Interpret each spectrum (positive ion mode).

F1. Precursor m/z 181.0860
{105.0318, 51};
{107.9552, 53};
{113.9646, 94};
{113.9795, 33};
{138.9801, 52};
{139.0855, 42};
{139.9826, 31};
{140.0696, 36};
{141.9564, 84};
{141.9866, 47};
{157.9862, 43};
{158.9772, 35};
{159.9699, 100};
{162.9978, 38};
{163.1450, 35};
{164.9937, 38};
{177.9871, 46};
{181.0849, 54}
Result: Ion formula probably C10H13O3+. This ion alone may not settle the call. Much of the strong signal is not assigned to this ion. Observed at 74 s.

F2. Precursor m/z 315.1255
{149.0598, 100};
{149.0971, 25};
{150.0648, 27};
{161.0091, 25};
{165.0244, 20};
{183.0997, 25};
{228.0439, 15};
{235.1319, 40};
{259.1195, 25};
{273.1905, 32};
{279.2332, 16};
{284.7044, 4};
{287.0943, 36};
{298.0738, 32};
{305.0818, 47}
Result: Precursor loses C2H4 to 287.0943. Observed at 110 s.

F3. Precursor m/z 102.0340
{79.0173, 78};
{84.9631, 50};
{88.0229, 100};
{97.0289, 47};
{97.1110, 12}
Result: Not annotated. Observed at 140 s.

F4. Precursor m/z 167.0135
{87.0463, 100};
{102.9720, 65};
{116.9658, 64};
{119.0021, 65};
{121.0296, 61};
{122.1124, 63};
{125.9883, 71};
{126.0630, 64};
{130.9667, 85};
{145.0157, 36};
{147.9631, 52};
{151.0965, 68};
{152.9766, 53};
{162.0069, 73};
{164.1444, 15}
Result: Precursor loses HPO3 to 87.0463. Observed at 148 s.

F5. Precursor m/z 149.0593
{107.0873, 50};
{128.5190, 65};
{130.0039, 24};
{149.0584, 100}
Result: Ion formula probably C9H9O2+. May be an in-source fragment. Much of the strong signal is not assigned to this ion. Observed at 168 s.

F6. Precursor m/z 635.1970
{205.0837, 12} [C10H14NaO3+];
{242.9382, 22};
{262.1038, 22};
{307.1114, 21};
{308.1098, 29};
{313.2079, 14};
{329.0909, 100};
{329.1281, 14};
{331.0171, 21};
{348.1033, 19};
{500.8245, 18};
{519.1131, 9} [C22H24NaO13+];
{520.1508, 30} [C23H29NaO12+•];
{534.1170, 17};
{552.7927, 17};
{588.0272, 10};
{601.2905, 17};
{633.0182, 16}
Result: Ion formula probably C28H36NaO15+. This scan alone may not settle the call. Observed at 172 s.

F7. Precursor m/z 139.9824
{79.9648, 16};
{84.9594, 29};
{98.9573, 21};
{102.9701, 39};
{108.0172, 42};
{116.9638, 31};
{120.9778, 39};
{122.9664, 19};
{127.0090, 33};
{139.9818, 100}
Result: Likely inorganic or metal-containing ion. This scan alone may not settle the call. Observed at 176 s.

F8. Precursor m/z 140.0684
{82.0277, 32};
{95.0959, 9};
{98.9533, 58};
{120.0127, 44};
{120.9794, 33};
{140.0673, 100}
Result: Ion formula probably C5H11NNaO2+. This ion alone may not settle the call. Observed at 212 s.

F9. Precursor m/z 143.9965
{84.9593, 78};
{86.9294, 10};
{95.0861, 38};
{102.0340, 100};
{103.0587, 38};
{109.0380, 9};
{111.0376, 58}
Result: Unknown. Observed at 229 s.

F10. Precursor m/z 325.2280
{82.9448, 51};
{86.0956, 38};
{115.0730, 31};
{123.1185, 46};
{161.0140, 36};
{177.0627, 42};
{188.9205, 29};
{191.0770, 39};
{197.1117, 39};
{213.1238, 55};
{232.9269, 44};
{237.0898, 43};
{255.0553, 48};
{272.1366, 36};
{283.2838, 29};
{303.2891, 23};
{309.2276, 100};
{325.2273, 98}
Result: The ion is C21H29N2O+. Much of the strong signal is not assigned to this ion. Observed at 233 s.

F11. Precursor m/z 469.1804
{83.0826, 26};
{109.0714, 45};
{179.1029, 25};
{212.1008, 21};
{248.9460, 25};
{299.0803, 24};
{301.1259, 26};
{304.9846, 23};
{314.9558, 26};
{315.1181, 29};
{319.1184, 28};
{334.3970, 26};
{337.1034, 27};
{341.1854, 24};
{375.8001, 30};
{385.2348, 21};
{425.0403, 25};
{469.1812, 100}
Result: Ion formula probably C24H30NaO8+. This ion alone may not settle the call. Much of the strong signal is not assigned to this ion. Observed at 273 s.

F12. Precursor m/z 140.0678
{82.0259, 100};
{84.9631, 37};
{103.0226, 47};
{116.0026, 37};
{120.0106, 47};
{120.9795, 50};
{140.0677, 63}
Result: Ion formula probably C5H11NNaO2+. This ion alone may not settle the call. Much of the strong signal is not assigned to this ion. Observed at 314 s.

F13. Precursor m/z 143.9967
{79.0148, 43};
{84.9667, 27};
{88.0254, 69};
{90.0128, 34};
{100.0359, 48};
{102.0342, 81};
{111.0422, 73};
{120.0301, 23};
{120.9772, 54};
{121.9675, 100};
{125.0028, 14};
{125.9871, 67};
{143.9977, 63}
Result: Likely inorganic or metal-containing ion. This scan alone may not settle the call. Observed at 315 s.

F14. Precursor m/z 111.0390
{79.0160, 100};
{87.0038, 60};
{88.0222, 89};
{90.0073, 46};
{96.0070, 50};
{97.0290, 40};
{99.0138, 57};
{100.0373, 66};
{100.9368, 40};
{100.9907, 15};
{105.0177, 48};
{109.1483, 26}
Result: Not annotated. Observed at 349 s.

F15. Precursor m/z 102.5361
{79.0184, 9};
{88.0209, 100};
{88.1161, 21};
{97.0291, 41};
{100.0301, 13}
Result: Unassigned. Observed at 354 s.

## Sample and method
Source given for the study: Homo sapiens
Acquired on: maXis
Preparation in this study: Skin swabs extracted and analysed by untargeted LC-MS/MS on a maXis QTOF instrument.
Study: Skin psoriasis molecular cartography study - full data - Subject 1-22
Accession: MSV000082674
